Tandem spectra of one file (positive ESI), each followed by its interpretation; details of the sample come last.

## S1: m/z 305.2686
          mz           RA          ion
      83.086           75     C6H11+
      85.101          999     C6H13+
      87.081          179    C5H11O+
      89.060          289
      93.070           50      C7H9+
      95.086           42     C7H11+
      99.117           58     C7H15+
     103.075          251   C5H11O2+
     119.086           43     C9H11+
     129.070           59
     131.086           54
     143.086           54
     157.101          135
     171.117          132
     185.132           53
     199.112           48
     203.107           59
     217.122           52
     227.180          198
     245.190          151
     255.174           71
     273.185          462
Tentative composition C17H37O4+. Observed at 643 s.

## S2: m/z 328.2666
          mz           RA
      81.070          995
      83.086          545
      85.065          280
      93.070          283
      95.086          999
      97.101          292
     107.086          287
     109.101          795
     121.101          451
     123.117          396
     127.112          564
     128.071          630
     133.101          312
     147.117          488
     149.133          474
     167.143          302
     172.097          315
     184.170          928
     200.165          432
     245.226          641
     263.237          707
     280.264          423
Precursor loses CH4S to 280.264. Candidate ion formulas, none certain: C19H38NOS+ (86% of fragment height). If right, neutral C19H37NOS, [M+H]+. If C19H38NOS+: main product ions: 280.264 C18H34NO+, 263.237 C18H31O+, 245.226 C18H29+, 184.170 C11H22NO+, 167.143 C11H19O+, 149.133 C11H17+, 147.117 C11H15+, 133.101 C10H13+, 127.112 C8H15O+, 123.117 C9H15+, 121.101 C9H13+, 109.101 C8H13+, 107.086 C8H11+, 97.101 C7H13+, 95.086 C7H11+, 93.070 C7H9+, 85.065 C5H9O+, 83.086 C6H11+, 81.070 C6H9+. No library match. Observed at 638 s.

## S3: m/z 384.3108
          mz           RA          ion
      81.070          187      C6H9+
      93.070          123      C7H9+
      95.086          197     C7H11+
     107.086          103     C8H11+
     109.101          133     C8H13+
     119.086          116     C9H11+
     121.101          122     C9H13+
     133.101          120    C10H13+
     135.117           92    C10H15+
     145.101           90    C11H13+
     147.117           91    C11H15+
     159.117          104    C12H15+
     173.133           85    C13H17+
     179.143          138   C12H19O+
     219.138          334
     247.206          300
     251.164          190
     275.201          624
     303.196          157
     307.227          999 C19H31O3+ (loss of C3H11NO)
     335.224          143
     349.273          119 C22H37O3+ (loss of H2O + NH3)
Tentative composition C22H42NO4+. Observed at 641 s.
Possible structures for C22H38O4 [M+NH4]+ (probability): CC(O)C1(O)CCC2C3CCC4(C)CC(O)CCC4(C)C3C(O)CC21C 12%; CC(=O)OC1CC(C)=CCCC(C)(O)C=CC(C(C)C)CCC1(C)CO 4%; not listed 84%

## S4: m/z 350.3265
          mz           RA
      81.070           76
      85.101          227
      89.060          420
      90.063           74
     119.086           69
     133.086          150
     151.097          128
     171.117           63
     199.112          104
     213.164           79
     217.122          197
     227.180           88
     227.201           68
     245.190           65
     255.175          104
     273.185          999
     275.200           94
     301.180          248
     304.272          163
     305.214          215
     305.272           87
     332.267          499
Composition C19H44NO4+; not identified further. This scan alone may not settle the call. Much of the strong signal is not assigned to this ion. Observed at 645 s.

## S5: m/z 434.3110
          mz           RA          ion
      81.070          489      C6H9+
      83.086          195     C6H11+
      93.070          215      C7H9+
      95.086          554     C7H11+
      97.101          212     C7H13+
     107.086          241     C8H11+
     109.101          460     C8H13+
     111.044          476    C6H7O2+
     115.076          338   C6H11O2+
     119.086          360     C9H11+
     121.101          217     C9H13+
     123.117          379     C9H15+
     133.101          424    C10H13+
     137.096          238    C9H13O+
     143.070          343   C7H11O3+
     147.117          230    C11H15+
     161.081          320   C7H13O4+
     189.164          999    C14H21+
     197.190          293   C13H25O+
     207.174          884   C14H23O+
     225.185          260  C14H25O2+
     399.276          506 C22H39O6+ (loss of H2O + NH3)
Tentative composition C22H44NO7+. This scan alone may not settle the call. Observed at 637 s.

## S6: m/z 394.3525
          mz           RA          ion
      83.086           74     C6H11+
      85.101          497     C6H13+
      87.044           66    C4H7O2+
      87.081          108    C5H11O+
      89.060          999
      95.086           44     C7H11+
      99.117           60     C7H15+
     103.075          148   C5H11O2+
     121.101           48     C9H13+
     131.107          206   C7H15O2+
     133.086          119
     141.164           76    C10H21+
     147.102           84   C7H15O3+
     185.190           69   C12H25O+
     227.201          235
     229.216          240
     243.232          300
     287.258          143
     317.209           44
     345.208           52
     349.295          956 C19H41O5+ (loss of C2H7N)
     394.350          254 C21H48NO5+ (precursor)
Ion C21H48NO5+, likely [M+NH4]+ of C21H44O5; structure open. Observed at 642 s.

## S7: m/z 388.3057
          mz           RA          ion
      81.070          193      C6H9+
      83.086          108     C6H11+
      91.054          999      C7H7+
      93.070           94      C7H9+
      95.086          222     C7H11+
     107.086           92     C8H11+
     109.101          157     C8H13+
     119.086           90     C9H11+
     121.101           85     C9H13+
     123.117           73     C9H15+
     133.101          105    C10H13+
     143.070           74   C7H11O3+
     157.013          135
     161.133           84    C12H17+
     245.227           86    C18H29+
     247.169           74
     263.237          105   C18H31O+
     279.196           99
     280.264           98  C18H34NO+
     296.331          549
     297.148           75
     350.239           75
Tentative composition C21H42NO5+. Observed at 644 s.

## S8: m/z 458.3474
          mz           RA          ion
      85.101          238     C6H13+
      87.044           41    C4H7O2+
      89.060          894
      93.070          102      C7H9+
     121.065          893     C8H9O+
     133.086          709
     147.081          117   C10H11O+
     165.091          577  C10H13O2+
     177.112           93
     209.117          245  C12H17O3+
     227.128           67  C12H19O4+
     247.206          196   C17H27O+
     271.154           45  C14H23O5+
     291.232          206
     315.181          999  C16H27O6+
     441.321          221 C25H45O6+ (loss of NH3)
Tentatively CCCCCCCCCc1ccc(OCCOCCOCCOCCOCCO)cc1 or a related isomer (C25H44O6, [M+NH4]+). Observed at 647 s.
Possible structures for C25H44O6 [M+NH4]+ (probability): CCCCCCC(C)(C)c1ccc(OCCOCCOCCOCCOCCO)cc1 28%; CCCCCCCCCc1ccc(OCCOCCOCCOCCOCCO)cc1 14%; not listed 58%

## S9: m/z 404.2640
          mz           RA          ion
      81.070           52      C6H9+
     129.018          999    C5H5O4+
     136.076          235
     137.060           59    C8H9O2+
     157.013           55    C6H5O5+
     179.070          115  C10H11O3+
     185.081          752   C9H13O4+
     196.097          134 C10H14NO3+
     259.154          185  C13H23O5+
     277.216           42  C18H29O2+
Tentative composition C20H38NO7+. Observed at 637 s.

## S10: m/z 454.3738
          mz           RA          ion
      83.086           57     C6H11+
      85.101          543     C6H13+
      87.044           61    C4H7O2+
      87.081          129    C5H11O+
      89.060          999    C4H9O2+
      99.117           61     C7H15+
     103.075           80   C5H11O2+
     131.107          120   C7H15O2+
     133.086          247   C6H13O3+
     141.164           67    C10H21+
     177.112          175   C8H17O4+
     185.190           58   C12H25O+
     195.123          112   C8H19O5+
     229.216          132  C14H29O2+
     243.232          154  C15H31O2+
     287.258           50
     437.348          115 C23H49O7+ (loss of NH3)
Tentatively CCCCCCCCCCCOCCOCCOCCOCCOCCOCCO or a related isomer (C23H48O7, [M+NH4]+). Observed at 639 s.

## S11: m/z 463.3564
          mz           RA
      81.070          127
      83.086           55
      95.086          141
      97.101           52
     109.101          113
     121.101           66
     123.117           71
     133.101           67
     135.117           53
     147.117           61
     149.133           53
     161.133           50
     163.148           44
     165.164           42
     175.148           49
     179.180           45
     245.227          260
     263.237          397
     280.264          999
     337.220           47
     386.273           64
By mass alone: 161.133 C12H17+, 149.133 C11H17+, 147.117 C11H15+, 135.117 C10H15+, 133.101 C10H13+, 123.117 C9H15+, 121.101 C9H13+, 109.101 C8H13+, 97.101 C7H13+, 95.086 C7H11+, 83.086 C6H11+, 81.070 C6H9+. Candidate ion formulas, none certain: C23H49FN4O2P+ (97% of fragment height). If right, neutral C23H48FN4O2P, [M+H]+. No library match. Observed at 644 s.

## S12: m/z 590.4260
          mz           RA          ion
      85.101          181     C6H13+
      87.044          150    C4H7O2+
      89.060          999
      93.070           42      C7H9+
     121.065          259     C8H9O+
     131.070           56   C6H11O3+
     133.086          708
     135.081           69    C9H11O+
     147.081          114   C10H11O+
     149.096           96   C10H13O+
     163.112           60   C11H15O+
     165.091          185  C10H13O2+
     177.112          159
     191.107           48  C12H15O2+
     209.117           68  C12H17O3+
     247.206          217   C17H27O+
     291.232          391  C19H31O2+
     335.260           56
     447.258           70  C22H39O9+
     573.400          123 C31H57O9+ (loss of NH3)
Tentatively CCCCCCCCCc1ccc(OCCOCCOCCOCCOCCOCCOCCOCCO)cc1 or a related isomer (C31H56O9, [M+NH4]+). Observed at 647 s.
Possible structures for C31H56O9 [M+NH4]+ (probability): CCCCCCCCCc1ccc(OCCOCCOCCOCCOCCOCCOCCOCCO)cc1 30%; CCCCCCC(C)(C)c1ccc(OCCOCCOCCOCCOCCOCCOCCOCCO)cc1 20%; not listed 50%

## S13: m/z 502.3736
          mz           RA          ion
      85.101          209     C6H13+
      87.044           77    C4H7O2+
      89.060          999
      93.070           64      C7H9+
     121.065          560     C8H9O+
     133.086          714
     147.080          125   C10H11O+
     149.096           42   C10H13O+
     163.112           47   C11H15O+
     165.091          442  C10H13O2+
     177.112          180
     209.117          163  C12H17O3+
     247.206          263   C17H27O+
     271.154           67  C14H23O5+
     291.232          421
     315.181           43  C16H27O6+
     335.258           57
     359.207          526  C18H31O7+
     485.348          277 C27H49O7+ (loss of NH3)
Tentatively CCCCCCCCCc1ccc(OCCOCCOCCOCCOCCOCCO)cc1 or a related isomer (C27H48O7, [M+NH4]+). Observed at 647 s.
Possible structures for C27H48O7 [M+NH4]+ (probability): CCCCCCC(C)(C)c1ccc(OCCOCCOCCOCCOCCOCCO)cc1 21%; CCCCCCCCCc1ccc(OCCOCCOCCOCCOCCOCCO)cc1 14%; not listed 65%

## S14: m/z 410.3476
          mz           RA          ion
      83.086           54     C6H11+
      85.101          475     C6H13+
      87.044           50    C4H7O2+
      89.060          999
      97.065           42     C6H9O+
      99.117           44     C7H15+
     131.107           50   C7H15O2+
     133.086          377
     151.097           40   C6H15O4+
     177.112           98
     195.123           68   C8H19O5+
     229.216           86
     239.149          159  C10H23O6+
     243.232           63
     393.321          228 C21H45O6+ (loss of NH3)
Tentatively 2-[2-[2-[2-(2-undecoxyethoxy)ethoxy]ethoxy]ethoxy]ethanol, CCCCCCCCCCCOCCOCCOCCOCCOCCO or a related isomer (C21H44O6, [M+NH4]+). Observed at 646 s.

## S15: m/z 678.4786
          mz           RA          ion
      85.101          209     C6H13+
      87.044          223    C4H7O2+
      89.060          999    C4H9O2+
     121.065          153     C8H9O+
     131.070           76   C6H11O3+
     133.086          659   C6H13O3+
     135.081           56    C9H11O+
     147.080          127   C10H11O+
     149.096           80   C10H13O+
     163.112           63   C11H15O+
     165.091           95  C10H13O2+
     175.097           44   C8H15O4+
     177.112          152   C8H17O4+
     247.206          246   C17H27O+
     291.232          320  C19H31O2+
     335.258           46  C21H35O3+
     661.453           51 C35H65O11+ (loss of NH3)
Tentatively CCCCCCCCCc1ccc(OCCOCCOCCOCCOCCOCCOCCOCCOCCOCCO)cc1 or a related isomer (C35H64O11, [M+NH4]+). Observed at 644 s.
Possible structures for C35H64O11 [M+NH4]+ (probability): CCCCCCCCCc1ccc(OCCOCCOCCOCCOCCOCCOCCOCCOCCOCCO)cc1 18%; CCCCCCC(C)(C)c1ccc(OCCOCCOCCOCCOCCOCCOCCOCCOCCOCCO)cc1 14%; CC(C)CC(C)CC(C)c1ccc(OCCOCCOCCOCCOCCOCCOCCOCCOCCOCCO)cc1 6%; not listed 62%

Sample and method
Source given for the study: environmental samples
MS platform: Q Exactive
Study design: Coral reef dissolved organic matter (DOM) from Mo'orea was extracted from seawater and profiled by untargeted LC-MS/MS.
Setting: coral reef, Mo'orea
Material: seawater DOM (PPL extract)
Method: Q Exactive LC-MS/MS, PPL extract
Project: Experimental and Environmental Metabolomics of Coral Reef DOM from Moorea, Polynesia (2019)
